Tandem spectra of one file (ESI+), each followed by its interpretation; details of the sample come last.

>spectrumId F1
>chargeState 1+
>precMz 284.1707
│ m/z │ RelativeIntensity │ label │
│ 87.0442 │ 3 │  │
│ 89.0598 │ 19 │ C4H9O2+ loss of C7H17NO5 │
│ 103.0390 │ 3 │  │
│ 103.0754 │ 2 │  │
│ 117.0547 │ 100 │ C5H9O3+ loss of C6H17NO4 │
│ 131.0703 │ 2 │  │
│ 133.0859 │ 17 │ C6H13O3+ loss of C5H13NO4 │
│ 161.0809 │ 6 │  │
│ 207.1229 │ 3 │  │
│ 267.1440 │ 21 │ C11H23O7+ loss of NH3 │
$$$$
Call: [M+NH4]+ of C11H22O7; best candidate, uncertain: COC(=O)COCCOCCOCCOCCO. Likely class: Carboxylic acids and derivatives. Confidence 0.69. tR 203 s.
Possible structures for C11H22O7 [M+NH4]+ (probability): COC(=O)COCCOCCOCCOCCO, p=0.69; none of these, p=0.31

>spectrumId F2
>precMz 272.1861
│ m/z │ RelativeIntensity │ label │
│ 81.0700 │ 7 │ C6H9+ loss of C8H17NO4 │
│ 84.0808 │ 6 │ C5H10N+ loss of C9H16O4 │
│ 84.9598 │ 6 │  │
│ 95.0855 │ 1 │  │
│ 104.1070 │ 59 │ C5H14NO+ loss of C9H12O3 │
│ 105.0697 │ 1 │  │
│ 107.0856 │ 1 │  │
│ 111.0440 │ 3 │ C6H7O2+ loss of C8H19NO2 │
│ 113.0596 │ 3 │ C6H9O2+ loss of C8H17NO2 │
│ 115.0387 │ 4 │ C5H7O3+ loss of C9H19NO │
│ 123.0803 │ 2 │  │
│ 123.1168 │ 23 │ C9H15+ loss of C5H11NO4 │
│ 133.1007 │ 2 │  │
│ 136.0368 │ 1 │  │
│ 140.1437 │ 6 │ C9H18N+ loss of C5H8O4 │
│ 146.9603 │ 1 │  │
│ 153.0913 │ 2 │  │
│ 173.0968 │ 2 │  │
│ 174.9004 │ 2 │  │
│ 181.0860 │ 1 │  │
│ 191.1068 │ 3 │ C12H15O2+ loss of C2H11NO2 │
│ 192.9112 │ 10 │  │
│ 209.0804 │ 9 │  │
│ 210.9211 │ 2 │  │
│ 219.1016 │ 7 │  │
│ 220.9053 │ 4 │  │
│ 227.1754 │ 2 │  │
│ 231.0061 │ 8 │  │
│ 236.1283 │ 4 │  │
│ 237.1121 │ 3 │  │
│ 239.0063 │ 4 │  │
│ 248.9006 │ 6 │  │
│ 254.1740 │ 2 │  │
│ 255.0862 │ 5 │  │
│ 266.9104 │ 2 │  │
│ 272.1859 │ 100 │ C14H26NO4+ (precursor) │
$$$$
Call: C14H26NO4+; most likely C14H25NO4 as [M+H]+. No structure assigned. Confidence 0.77. tR 214 s.

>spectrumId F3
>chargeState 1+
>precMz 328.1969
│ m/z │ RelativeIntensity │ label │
│ 87.0441 │ 3 │  │
│ 89.0598 │ 27 │ C4H9O2+ (*CCOCCO) │
│ 103.0390 │ 4 │  │
│ 103.0753 │ 4 │  │
│ 117.0546 │ 100 │ C5H9O3+ │
│ 133.0859 │ 16 │ C6H13O3+ (*CCOCCOCCO) │
│ 161.0809 │ 8 │ C7H13O4+ loss of C6H17NO4 │
│ 177.1121 │ 6 │ C8H17O4+ (*CCOCCOCCOCCO) │
│ 311.1700 │ 18 │ C13H27O8+ loss of NH3 │
$$$$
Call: Likely COC(=O)COCCOCCOCCOCCOCCO (C13H26O8, [M+NH4]+). Likely class: Carboxylic acids and derivatives. Confidence 0.73. tR 227 s.
Possible structures for C13H26O8 [M+NH4]+ (probability): COC(=O)COCCOCCOCCOCCOCCO, p=0.73; none of these, p=0.27

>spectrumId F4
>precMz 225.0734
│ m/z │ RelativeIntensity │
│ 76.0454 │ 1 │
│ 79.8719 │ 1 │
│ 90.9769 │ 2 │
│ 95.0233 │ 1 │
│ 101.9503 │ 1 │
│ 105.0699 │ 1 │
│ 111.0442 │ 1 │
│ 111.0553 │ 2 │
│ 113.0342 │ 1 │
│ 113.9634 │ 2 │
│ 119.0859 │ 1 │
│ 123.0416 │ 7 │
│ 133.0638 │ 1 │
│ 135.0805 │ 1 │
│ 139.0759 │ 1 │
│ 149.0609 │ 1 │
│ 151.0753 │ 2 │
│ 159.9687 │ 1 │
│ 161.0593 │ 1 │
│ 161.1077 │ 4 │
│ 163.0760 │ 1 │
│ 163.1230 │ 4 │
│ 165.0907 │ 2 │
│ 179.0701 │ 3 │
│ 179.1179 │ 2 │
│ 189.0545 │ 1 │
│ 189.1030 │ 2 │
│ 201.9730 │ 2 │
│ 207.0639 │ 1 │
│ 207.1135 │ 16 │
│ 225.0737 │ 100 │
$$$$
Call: Best ion formula, uncertain: C9H14NaO5+. This scan alone may not settle the call. tR 197 s.

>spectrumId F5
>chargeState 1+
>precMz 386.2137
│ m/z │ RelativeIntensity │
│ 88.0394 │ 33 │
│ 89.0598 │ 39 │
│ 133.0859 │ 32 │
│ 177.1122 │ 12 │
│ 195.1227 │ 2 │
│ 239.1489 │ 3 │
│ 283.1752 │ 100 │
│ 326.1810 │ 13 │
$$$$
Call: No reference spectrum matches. Formula: undetermined. Small ions: 133.0859 C6H13O3+, 89.0598 C4H9O2+, 88.0394 C3H6NO2+. Often a marker: 133.0859 (polyethylene glycol unit), 89.0598 (polyethylene glycol unit); isomers are possible. tR 211 s.

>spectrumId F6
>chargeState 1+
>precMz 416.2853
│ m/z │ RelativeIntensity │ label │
│ 87.0441 │ 4 │  │
│ 89.0598 │ 100 │ C4H9O2+ │
│ 131.0701 │ 2 │  │
│ 133.0859 │ 87 │ C6H13O3+ │
│ 177.1122 │ 34 │ C8H17O4+ │
│ 221.1384 │ 5 │ C10H21O5+ loss of C8H21NO4 │
│ 283.1751 │ 5 │ C12H27O7+ loss of C6H15NO2 │
│ 327.2017 │ 5 │ C14H31O8+ loss of C4H11NO │
│ 371.2277 │ 54 │ C16H35O9+ loss of C2H7N │
│ 416.2853 │ 12 │ C18H42NO9+ (precursor) │
$$$$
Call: C18H42NO9+; most likely C18H38O9 as [M+NH4]+. No structure assigned. Likely class: Organooxygen compounds. Confidence 0.84. tR 217 s.
Possible structures for C18H38O9 [M+NH4]+ (probability): 3,6,9,12,15,18,21,24-octaoxahexacosan-1-ol, CCOCCOCCOCCOCCOCCOCCOCCOCCO, p=0.41; none of these, p=0.59

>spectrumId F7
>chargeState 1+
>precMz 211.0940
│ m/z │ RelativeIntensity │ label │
│ 80.9482 │ 3 │  │
│ 81.0700 │ 2 │  │
│ 93.0700 │ 3 │  │
│ 95.0855 │ 2 │  │
│ 107.0852 │ 2 │  │
│ 109.0648 │ 14 │ C7H9O+ loss of C2H7NaO3 │
│ 111.0439 │ 4 │  │
│ 121.1011 │ 2 │  │
│ 123.0416 │ 100 │ C5H8NaO2+ loss of C4H8O2 │
│ 123.0804 │ 5 │ C8H11O+ loss of CH5NaO3 │
│ 135.0806 │ 2 │  │
│ 147.0798 │ 2 │  │
│ 151.0753 │ 13 │ C9H11O2+ loss of H5NaO2 │
│ 153.0547 │ 14 │  │
│ 165.0526 │ 6 │ C7H10NaO3+ loss of C2H6O │
│ 165.0910 │ 8 │  │
│ 169.0860 │ 2 │  │
│ 193.0849 │ 4 │  │
│ 211.0944 │ 34 │ C9H16NaO4+ (precursor) │
$$$$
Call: C9H16NaO4+; most likely C9H16O4 as [M+Na]+. No structure assigned. Confidence 0.72. tR 223 s.

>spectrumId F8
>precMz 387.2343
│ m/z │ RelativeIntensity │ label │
│ 87.0441 │ 2 │  │
│ 88.0394 │ 25 │ C3H6NO2+ │
│ 89.0598 │ 98 │ C4H9O2+ │
│ 133.0859 │ 86 │ C6H13O3+ │
│ 177.1121 │ 21 │ C8H17O4+ │
│ 221.1387 │ 4 │  │
│ 239.1497 │ 6 │ C10H23O6+ loss of C5H12N2O3 │
│ 283.1744 │ 7 │ C12H27O7+ loss of C3H8N2O2 │
│ 327.2015 │ 100 │ C14H31O8+ loss of CH4N2O │
$$$$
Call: C15H35N2O9+; most likely C15H31NO9 as [M+NH4]+. No structure assigned. Confidence 0.82. tR 215 s.
Possible structures for C15H31NO9 [M+NH4]+ (probability): NC(=O)OCCOCCOCCOCCOCCOCCOCCO (in silico), p=0.20; none of these, p=0.80

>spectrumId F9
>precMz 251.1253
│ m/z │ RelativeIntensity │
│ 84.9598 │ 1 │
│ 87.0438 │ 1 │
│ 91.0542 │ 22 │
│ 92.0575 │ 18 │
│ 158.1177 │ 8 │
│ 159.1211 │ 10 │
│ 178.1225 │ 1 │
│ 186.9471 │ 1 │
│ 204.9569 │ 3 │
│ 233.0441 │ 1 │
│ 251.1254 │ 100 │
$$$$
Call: Ion formula C12H20NaO4+; adduct and structure open. This ion alone may not settle the call. tR 219 s.

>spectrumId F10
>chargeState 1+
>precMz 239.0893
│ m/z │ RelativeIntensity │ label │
│ 89.0598 │ 4 │ C4H9O2+ loss of C6H7NaO3 │
│ 90.9766 │ 1 │  │
│ 91.0544 │ 1 │  │
│ 95.0854 │ 1 │  │
│ 101.0590 │ 1 │  │
│ 109.0649 │ 1 │  │
│ 123.0803 │ 1 │  │
│ 125.0210 │ 3 │ C4H6NaO3+ loss of C6H10O2 │
│ 133.0856 │ 1 │ C6H13O3+ loss of C4H3NaO2 │
│ 135.0798 │ 1 │  │
│ 175.0748 │ 1 │  │
│ 177.0900 │ 1 │  │
│ 179.0686 │ 2 │ C8H12NaO3+ loss of C2H4O2 │
│ 181.0481 │ 1 │ C7H10NaO4+ loss of C3H6O │
│ 181.0835 │ 22 │ C8H14NaO3+ loss of C2H2O2 │
│ 193.0842 │ 2 │ C9H14NaO3+ loss of CH2O2 │
│ 194.1472 │ 1 │  │
│ 221.0796 │ 1 │  │
│ 221.1155 │ 1 │  │
│ 239.0891 │ 100 │ C10H16NaO5+ (precursor) │
$$$$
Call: Best ion formula, uncertain: C10H16NaO5+. Confidence 0.83. tR 208 s.

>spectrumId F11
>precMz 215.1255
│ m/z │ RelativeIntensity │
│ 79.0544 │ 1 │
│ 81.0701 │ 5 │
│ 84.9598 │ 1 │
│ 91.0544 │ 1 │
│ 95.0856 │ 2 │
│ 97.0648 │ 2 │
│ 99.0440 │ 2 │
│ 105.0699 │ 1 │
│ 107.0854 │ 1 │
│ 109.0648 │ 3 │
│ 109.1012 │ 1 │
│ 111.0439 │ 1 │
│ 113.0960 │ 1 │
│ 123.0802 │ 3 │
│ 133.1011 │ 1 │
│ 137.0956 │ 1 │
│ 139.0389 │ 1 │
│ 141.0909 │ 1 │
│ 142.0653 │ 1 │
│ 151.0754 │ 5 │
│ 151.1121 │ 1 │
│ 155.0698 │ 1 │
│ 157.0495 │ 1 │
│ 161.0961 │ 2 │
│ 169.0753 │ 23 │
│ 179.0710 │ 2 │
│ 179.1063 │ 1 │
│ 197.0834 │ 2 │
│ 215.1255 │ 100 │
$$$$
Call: Best ion formula, uncertain: C9H20NaO4+. This ion alone may not settle the call. tR 201 s.

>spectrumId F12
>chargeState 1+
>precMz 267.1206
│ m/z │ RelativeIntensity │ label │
│ 123.0417 │ 5 │ C5H8NaO2+ loss of C7H12O3 │
│ 131.0603 │ 2 │  │
│ 133.0857 │ 1 │  │
│ 161.0940 │ 1 │  │
│ 179.1043 │ 12 │ C9H16NaO2+ loss of C3H4O3 │
│ 191.0677 │ 3 │ C9H12NaO3+ loss of C3H8O2 │
│ 203.1042 │ 2 │  │
│ 209.0785 │ 54 │ C9H14NaO4+ loss of C3H6O │
│ 221.1146 │ 3 │ C11H18NaO3+ loss of CH2O2 │
│ 231.0916 │ 6 │  │
│ 249.1028 │ 12 │  │
│ 267.1203 │ 100 │ C12H20NaO5+ (precursor) │
$$$$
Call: C12H20NaO5+; most likely C12H20O5 as [M+Na]+. No structure assigned. Confidence 0.87. tR 212 s.

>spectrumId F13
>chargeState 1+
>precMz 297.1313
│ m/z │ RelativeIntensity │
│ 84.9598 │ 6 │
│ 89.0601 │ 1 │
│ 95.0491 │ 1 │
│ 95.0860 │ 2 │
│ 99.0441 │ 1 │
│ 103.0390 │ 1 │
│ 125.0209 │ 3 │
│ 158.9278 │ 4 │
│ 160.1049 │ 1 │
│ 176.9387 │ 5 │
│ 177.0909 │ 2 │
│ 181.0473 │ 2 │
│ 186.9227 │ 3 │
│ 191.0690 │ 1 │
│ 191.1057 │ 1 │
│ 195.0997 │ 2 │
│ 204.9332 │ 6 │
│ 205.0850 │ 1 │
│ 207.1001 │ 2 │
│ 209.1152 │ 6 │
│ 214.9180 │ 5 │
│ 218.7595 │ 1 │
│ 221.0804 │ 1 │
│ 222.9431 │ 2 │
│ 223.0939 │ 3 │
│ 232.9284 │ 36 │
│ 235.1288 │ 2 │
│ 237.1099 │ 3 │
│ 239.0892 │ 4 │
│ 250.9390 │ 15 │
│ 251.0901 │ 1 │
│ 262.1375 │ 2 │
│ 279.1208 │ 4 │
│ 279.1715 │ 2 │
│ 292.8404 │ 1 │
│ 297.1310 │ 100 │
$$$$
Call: Best ion formula, uncertain: C13H22NaO6+. This ion alone may not settle the call. tR 225 s.

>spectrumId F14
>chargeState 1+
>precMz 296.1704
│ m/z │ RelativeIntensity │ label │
│ 87.0441 │ 35 │ C4H7O2+ │
│ 89.0598 │ 48 │ C4H9O2+ │
│ 103.0390 │ 100 │ C4H7O3+ loss of C8H19NO4 │
│ 103.0753 │ 7 │ C5H11O2+ loss of C7H15NO5 │
│ 131.0702 │ 30 │ C6H11O3+ loss of C6H15NO4 │
│ 133.0859 │ 18 │ C6H13O3+ loss of C6H13NO4 │
│ 147.0651 │ 13 │ C6H11O4+ loss of C6H15NO3 │
│ 163.0964 │ 6 │ C7H15O4+ loss of C5H11NO3 │
│ 165.1121 │ 4 │  │
│ 175.0965 │ 14 │ C8H15O4+ loss of C4H11NO3 │
│ 177.1121 │ 14 │ C8H17O4+ loss of C4H9NO3 │
│ 191.0914 │ 10 │ C8H15O5+ loss of C4H11NO2 │
│ 251.1490 │ 10 │ C11H23O6+ loss of CH3NO │
│ 269.1595 │ 10 │ C11H25O7+ loss of HCN │
│ 279.1438 │ 25 │ C12H23O7+ loss of NH3 │
│ 296.1707 │ 12 │ C12H26NO7+ (precursor) │
$$$$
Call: [M+NH4]+ of C12H22O7; best candidate, uncertain: 1,4,7,10,13,16-hexaoxacyclooctadecan-2-one, O=C1COCCOCCOCCOCCOCCO1. Confidence 0.66. tR 218 s.
Possible structures for C12H22O7 [M+NH4]+ (probability): 1,4,7,10,13,16-hexaoxacyclooctadecan-2-one, O=C1COCCOCCOCCOCCOCCO1, p=0.66; none of these, p=0.34

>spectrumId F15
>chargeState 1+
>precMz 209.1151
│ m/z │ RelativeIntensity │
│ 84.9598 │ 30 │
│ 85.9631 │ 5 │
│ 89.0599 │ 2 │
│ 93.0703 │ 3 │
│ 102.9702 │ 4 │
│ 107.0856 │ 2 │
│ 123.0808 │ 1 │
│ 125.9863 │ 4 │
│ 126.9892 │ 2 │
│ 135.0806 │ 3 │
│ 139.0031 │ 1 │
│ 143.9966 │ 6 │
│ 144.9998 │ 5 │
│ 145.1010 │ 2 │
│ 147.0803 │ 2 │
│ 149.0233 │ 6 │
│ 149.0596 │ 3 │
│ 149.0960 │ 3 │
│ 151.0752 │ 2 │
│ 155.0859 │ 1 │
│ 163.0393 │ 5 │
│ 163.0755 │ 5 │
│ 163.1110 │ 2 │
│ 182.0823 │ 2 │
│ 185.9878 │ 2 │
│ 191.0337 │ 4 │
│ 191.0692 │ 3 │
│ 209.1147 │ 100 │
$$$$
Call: Best ion formula, uncertain: C10H18NaO3+. May be an in-source fragment. tR 215 s.

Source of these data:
Acquired on: Q Exactive
Sample metadata: run type: blank
Study: DOM - Patagonia Fjord
